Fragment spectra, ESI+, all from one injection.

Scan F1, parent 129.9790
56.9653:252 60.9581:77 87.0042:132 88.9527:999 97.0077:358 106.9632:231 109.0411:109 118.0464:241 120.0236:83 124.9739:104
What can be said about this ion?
No annotation. tR 0.8 min.

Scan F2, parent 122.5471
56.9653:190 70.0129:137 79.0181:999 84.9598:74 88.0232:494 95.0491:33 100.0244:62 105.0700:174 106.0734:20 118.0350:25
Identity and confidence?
Unknown. tR 0.9 min.

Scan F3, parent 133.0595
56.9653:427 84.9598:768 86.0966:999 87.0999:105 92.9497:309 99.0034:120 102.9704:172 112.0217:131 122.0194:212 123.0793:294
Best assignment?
Not annotated. tR 1.1 min.

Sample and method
Organism or sample type: Homo sapiens
Mass spectrometer: Q Exactive
Study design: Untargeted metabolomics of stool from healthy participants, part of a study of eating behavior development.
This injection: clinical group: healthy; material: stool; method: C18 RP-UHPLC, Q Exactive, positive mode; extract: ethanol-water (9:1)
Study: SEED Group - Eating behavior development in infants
